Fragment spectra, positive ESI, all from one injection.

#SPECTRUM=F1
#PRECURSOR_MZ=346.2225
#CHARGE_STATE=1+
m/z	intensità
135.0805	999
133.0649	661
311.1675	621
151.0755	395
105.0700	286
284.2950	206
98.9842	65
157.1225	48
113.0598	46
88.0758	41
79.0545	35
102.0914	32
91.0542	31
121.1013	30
Ion formula probably C17H32NO6+. A better scan would help confirm this. Elutes at 9.5 min.

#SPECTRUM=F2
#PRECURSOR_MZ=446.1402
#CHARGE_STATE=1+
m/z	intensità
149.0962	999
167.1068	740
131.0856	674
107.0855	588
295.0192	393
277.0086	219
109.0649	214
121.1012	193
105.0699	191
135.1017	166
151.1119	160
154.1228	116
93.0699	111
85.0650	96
Small ions: 167.1068 C10H15O2+, 149.0962 C10H13O+, 131.0856 C10H11+. No formula scored well. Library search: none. Elutes at 9.6 min.

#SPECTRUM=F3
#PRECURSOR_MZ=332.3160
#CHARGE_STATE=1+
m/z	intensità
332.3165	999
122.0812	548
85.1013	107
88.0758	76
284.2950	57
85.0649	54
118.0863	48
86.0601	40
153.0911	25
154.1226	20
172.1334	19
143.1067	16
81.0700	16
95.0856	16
Main product ions: 284.2950 C18H38NO+, 122.0812 C4H12NO3+, 88.0758 C4H10NO+, 85.1013 C6H13+. Ion formula probably C19H42NO3+. Elutes at 9.6 min.

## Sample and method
Source given for the study: environmental samples
Mass spectrometer: Q Exactive
Study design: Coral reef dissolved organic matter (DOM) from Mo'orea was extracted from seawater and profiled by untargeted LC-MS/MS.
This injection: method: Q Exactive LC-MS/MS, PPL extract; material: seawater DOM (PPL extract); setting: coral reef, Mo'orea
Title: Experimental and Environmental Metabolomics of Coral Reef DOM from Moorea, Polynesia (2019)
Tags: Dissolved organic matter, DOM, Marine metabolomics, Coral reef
